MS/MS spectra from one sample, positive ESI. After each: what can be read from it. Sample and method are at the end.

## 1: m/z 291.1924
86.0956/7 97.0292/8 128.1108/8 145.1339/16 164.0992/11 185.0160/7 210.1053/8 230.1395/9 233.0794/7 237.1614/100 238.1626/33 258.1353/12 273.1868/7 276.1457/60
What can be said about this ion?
Mass differences fit 3 H2O to 237.1614, C6H10O4 to 145.1339. Tentative composition C13H27N2O5+. Estimated probability 0.57. Retention time: 62 s.
Candidates for C13H26N2O5 [M+H]+, with the chance of each: CC(C(N)C=O)C(C)C(O)NCCCC(O)CC(=O)O, p=10%; CC(=O)NCCCC(CO)C1NCC(O)C(O)C1CO, p=6%; 8-(5-aminopentylamino)-1,3,4-trihydroxyoctane-2,5-dione, NCCCCCNCCCC(=O)C(O)C(O)C(=O)CO, p=4%; something else, p=80%

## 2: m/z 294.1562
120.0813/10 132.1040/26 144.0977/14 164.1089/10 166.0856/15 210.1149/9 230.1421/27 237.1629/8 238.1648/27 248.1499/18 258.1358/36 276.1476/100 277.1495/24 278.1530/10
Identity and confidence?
Mass differences fit 2 H2O to 258.1358, CH2O2 to 248.1499, C6H10O5 to 132.1040. Likely formula C12H23NO7 ([M+H]+, ion C12H24NO7+). Retention time: 65 s.

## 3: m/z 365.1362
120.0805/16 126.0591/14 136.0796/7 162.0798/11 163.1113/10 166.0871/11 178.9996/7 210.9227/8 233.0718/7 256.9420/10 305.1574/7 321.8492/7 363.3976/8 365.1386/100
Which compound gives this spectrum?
Formula: undetermined. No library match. Retention time: 69 s.

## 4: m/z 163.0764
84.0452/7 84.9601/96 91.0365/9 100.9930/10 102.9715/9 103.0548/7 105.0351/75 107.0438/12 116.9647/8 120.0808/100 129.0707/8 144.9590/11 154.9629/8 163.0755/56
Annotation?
Small ions: 129.0707 C10H9+, 103.0548 C8H7+. Formula: undetermined. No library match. Retention time: 63 s.

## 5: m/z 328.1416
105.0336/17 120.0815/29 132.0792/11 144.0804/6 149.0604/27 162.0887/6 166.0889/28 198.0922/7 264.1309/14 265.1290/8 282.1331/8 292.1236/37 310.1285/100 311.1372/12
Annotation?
Mass differences fit C6H10O5 to 166.0889. Likely formula C15H21NO7 ([M+H]+, ion C15H22NO7+). Estimated probability 0.88. Retention time: 76 s.

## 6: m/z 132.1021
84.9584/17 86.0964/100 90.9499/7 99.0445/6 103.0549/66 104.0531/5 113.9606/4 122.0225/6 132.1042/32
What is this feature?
Mass differences fit CH2O2 to 86.0964. [M+H]+ of C6H13NO2; a weak lead is Leucine, CC(C)CC(N)C(=O)O or something close to it. This scan alone may not settle the call. Estimated probability 0.56. Retention time: 62 s.
Candidates for C6H13NO2 [M+H]+, with the chance of each: Leucine, CC(C)CC(N)C(=O)O, p=56%; Isoleucine, CCC(C)C(N)C(=O)O, p=5%; something else, p=39%

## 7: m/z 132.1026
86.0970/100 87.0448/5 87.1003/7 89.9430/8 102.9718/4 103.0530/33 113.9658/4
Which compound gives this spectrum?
Mass differences fit CH2O2 to 86.0970. Assigned ions: 87.0448 C4H7O2+, 86.0970 C5H12N+. [M+H]+ of C6H13NO2; a weak lead is Leucine, CC(C)CC(N)C(=O)O or something close to it. Estimated probability 0.59. Retention time: 61 s.
Candidates for C6H13NO2 [M+H]+, with the chance of each: Leucine, CC(C)CC(N)C(=O)O, p=29%; Isoleucine, CCC(C)C(N)C(=O)O, p=5%; something else, p=66%

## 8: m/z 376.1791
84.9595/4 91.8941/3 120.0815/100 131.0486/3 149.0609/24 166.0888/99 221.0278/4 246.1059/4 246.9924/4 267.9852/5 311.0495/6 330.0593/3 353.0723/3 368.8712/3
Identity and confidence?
Tentative composition C20H26NO6+. This scan alone may not settle the call. Estimated probability 0.72. Retention time: 64 s.

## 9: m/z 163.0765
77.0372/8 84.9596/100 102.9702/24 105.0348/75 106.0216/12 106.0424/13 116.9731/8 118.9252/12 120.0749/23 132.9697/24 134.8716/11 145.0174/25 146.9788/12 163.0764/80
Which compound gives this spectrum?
Ion formula C10H11O2+; adduct and structure open. Much of the strong signal is not assigned to this ion. Retention time: 74 s.

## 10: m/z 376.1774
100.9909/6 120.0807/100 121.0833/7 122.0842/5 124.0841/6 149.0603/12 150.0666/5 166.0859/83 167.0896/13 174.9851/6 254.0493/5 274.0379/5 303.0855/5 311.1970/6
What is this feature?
Likely formula C20H25NO6 ([M+H]+, ion C20H26NO6+). This scan alone may not settle the call. Estimated probability 0.75. Retention time: 69 s.

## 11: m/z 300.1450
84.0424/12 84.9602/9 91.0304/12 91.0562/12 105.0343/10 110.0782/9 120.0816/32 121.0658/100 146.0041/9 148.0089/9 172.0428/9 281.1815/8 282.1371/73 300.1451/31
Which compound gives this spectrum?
Mass differences fit C6H12O6 to 120.0816. Tentative composition C14H22NO6+. This scan alone may not settle the call. Estimated probability 0.81. Retention time: 69 s.

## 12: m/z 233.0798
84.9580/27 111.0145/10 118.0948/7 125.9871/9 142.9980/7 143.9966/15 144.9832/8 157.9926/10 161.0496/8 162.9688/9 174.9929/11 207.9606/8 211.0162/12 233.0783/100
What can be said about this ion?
Tentative composition C11H14NaO4+. This ion alone may not settle the call. Retention time: 73 s.

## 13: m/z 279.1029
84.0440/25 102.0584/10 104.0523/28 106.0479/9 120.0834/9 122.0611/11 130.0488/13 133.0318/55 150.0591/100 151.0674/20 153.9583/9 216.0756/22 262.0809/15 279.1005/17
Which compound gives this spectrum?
Mass differences fit C5H7NO3 to 150.0591. [M+H]+ of C10H18N2O5S, probably gamma-Glutamylmethionine, CSCCC(NC(=O)CCC(N)C(=O)O)C(=O)O. This scan alone may not settle the call. Estimated probability 0.73. Retention time: 56 s.
Candidates for C10H18N2O5S [M+H]+, with the chance of each: gamma-Glutamylmethionine, CSCCC(NC(=O)CCC(N)C(=O)O)C(=O)O, p=73%; something else, p=27%

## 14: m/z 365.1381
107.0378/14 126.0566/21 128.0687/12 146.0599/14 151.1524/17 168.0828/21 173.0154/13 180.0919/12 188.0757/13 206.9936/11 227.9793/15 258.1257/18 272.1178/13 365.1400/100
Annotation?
Tentative composition C20H22NaO5+. This ion alone may not settle the call. Much of the strong signal is not assigned to this ion. Retention time: 76 s.

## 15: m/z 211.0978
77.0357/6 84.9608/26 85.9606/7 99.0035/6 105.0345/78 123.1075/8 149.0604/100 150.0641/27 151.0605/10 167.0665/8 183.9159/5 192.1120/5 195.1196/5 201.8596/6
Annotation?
[M+H]+ of C11H14O4, probably 2-(2-Hydroxyethoxy)ethyl benzoate, O=C(OCCOCCO)c1ccccc1. This scan alone may not settle the call. Estimated probability 0.77. Retention time: 72 s.
Candidates for C11H14O4 [M+H]+, with the chance of each: 2-(2-Hydroxyethoxy)ethyl benzoate, O=C(OCCOCCO)c1ccccc1, p=77%; something else, p=23%

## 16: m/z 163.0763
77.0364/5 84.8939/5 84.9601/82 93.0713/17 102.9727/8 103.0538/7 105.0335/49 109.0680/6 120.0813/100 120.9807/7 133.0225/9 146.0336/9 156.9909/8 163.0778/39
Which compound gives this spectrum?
Small ions: 93.0713 C7H9+. Formula: undetermined. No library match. Retention time: 67 s.

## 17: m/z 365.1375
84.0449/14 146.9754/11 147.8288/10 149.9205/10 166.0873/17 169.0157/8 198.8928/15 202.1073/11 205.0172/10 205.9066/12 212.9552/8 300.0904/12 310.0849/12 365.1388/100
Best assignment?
Tentative composition C20H22NaO5+. This scan alone may not settle the call. Retention time: 56 s.

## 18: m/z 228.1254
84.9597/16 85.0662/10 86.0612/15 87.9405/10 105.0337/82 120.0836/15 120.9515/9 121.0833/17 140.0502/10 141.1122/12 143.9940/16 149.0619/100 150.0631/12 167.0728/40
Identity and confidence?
Ion formula C11H18NO4+; adduct and structure open. This scan alone may not settle the call. Much of the strong signal is not assigned to this ion. Retention time: 58 s.

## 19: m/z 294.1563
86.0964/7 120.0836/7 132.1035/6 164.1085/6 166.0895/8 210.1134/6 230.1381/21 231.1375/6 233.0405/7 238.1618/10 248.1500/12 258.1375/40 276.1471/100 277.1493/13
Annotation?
Mass differences fit H2O to 276.1471, CH2O2 to 248.1500. Fragments: 276.1471 C12H22NO6+, 248.1500 C11H22NO5+, 132.1035 C6H14NO2+, 86.0964 C5H12N+. Likely formula C12H23NO7 ([M+H]+, ion C12H24NO7+). Estimated probability 0.86. Retention time: 64 s.

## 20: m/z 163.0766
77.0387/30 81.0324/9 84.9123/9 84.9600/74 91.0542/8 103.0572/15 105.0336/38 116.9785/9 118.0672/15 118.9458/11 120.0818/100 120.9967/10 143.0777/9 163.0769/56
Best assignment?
Small ions: 91.0542 C7H7+, 77.0387 C6H5+. Formula: undetermined. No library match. Retention time: 70 s.

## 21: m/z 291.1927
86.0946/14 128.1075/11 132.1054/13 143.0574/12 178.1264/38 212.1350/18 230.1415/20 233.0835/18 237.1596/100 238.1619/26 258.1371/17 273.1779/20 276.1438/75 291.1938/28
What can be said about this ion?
Ion formula C13H27N2O5+; adduct and structure open. This scan alone may not settle the call. Retention time: 60 s.

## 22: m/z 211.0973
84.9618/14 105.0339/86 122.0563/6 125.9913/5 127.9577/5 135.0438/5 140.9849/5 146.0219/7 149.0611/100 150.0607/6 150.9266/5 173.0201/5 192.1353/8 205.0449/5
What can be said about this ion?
[M+H]+ of C11H14O4, probably 2-(2-Hydroxyethoxy)ethyl benzoate, O=C(OCCOCCO)c1ccccc1. This scan alone may not settle the call. Estimated probability 0.77. Retention time: 72 s.
Candidates for C11H14O4 [M+H]+, with the chance of each: 2-(2-Hydroxyethoxy)ethyl benzoate, O=C(OCCOCCO)c1ccccc1, p=77%; something else, p=23%

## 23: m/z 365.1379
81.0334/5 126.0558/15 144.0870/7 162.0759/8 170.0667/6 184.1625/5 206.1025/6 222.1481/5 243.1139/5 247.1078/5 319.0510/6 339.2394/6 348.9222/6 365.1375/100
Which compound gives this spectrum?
Tentative composition C20H22NaO5+. This ion alone may not settle the call. Retention time: 74 s.

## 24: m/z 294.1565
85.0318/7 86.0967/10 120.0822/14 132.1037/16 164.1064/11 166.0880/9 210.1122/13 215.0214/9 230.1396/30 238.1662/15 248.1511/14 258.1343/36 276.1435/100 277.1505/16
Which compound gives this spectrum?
Mass differences fit CH2O2 to 248.1511, CH2O2 + H2O to 230.1396, C6H10O5 to 132.1037. Likely formula C12H23NO7 ([M+H]+, ion C12H24NO7+). Estimated probability 0.83. Retention time: 63 s.

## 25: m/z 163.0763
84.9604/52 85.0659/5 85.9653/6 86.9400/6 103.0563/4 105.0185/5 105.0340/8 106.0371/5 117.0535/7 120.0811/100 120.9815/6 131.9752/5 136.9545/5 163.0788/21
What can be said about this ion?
Small ions: 85.0659 C5H9O+. Formula: undetermined. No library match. Retention time: 65 s.

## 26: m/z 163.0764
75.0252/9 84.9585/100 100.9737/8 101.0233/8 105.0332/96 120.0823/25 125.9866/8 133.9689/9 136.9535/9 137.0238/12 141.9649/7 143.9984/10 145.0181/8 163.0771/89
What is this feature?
Formula: undetermined. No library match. Retention time: 75 s.

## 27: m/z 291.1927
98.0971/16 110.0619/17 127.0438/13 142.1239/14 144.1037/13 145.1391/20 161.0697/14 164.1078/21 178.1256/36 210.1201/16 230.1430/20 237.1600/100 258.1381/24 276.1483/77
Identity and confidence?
Mass differences fit 3 H2O to 237.1600. Ion formula C13H27N2O5+; adduct and structure open. This scan alone may not settle the call. Retention time: 61 s.

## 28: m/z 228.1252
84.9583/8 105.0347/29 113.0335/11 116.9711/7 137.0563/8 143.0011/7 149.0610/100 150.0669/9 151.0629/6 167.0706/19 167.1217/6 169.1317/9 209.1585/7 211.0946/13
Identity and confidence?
Ion formula C11H18NO4+; adduct and structure open. This scan alone may not settle the call. Estimated probability 0.96. Retention time: 56 s.

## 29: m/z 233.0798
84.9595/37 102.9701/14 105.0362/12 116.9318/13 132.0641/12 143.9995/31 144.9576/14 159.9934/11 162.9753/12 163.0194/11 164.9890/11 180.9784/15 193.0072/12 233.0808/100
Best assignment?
Ion formula C11H14NaO4+; adduct and structure open. This ion alone may not settle the call. Much of the strong signal is not assigned to this ion. Retention time: 72 s.

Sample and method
Organism: Homo sapiens
Instrument: maXis
This injection: extract: ethanol extraction; material: stool; clinical group: rotavirus vaccine non-responder; recent antibiotic use: Never
Study: CMI - UVA Fecal Metabolomics 10.11.2018
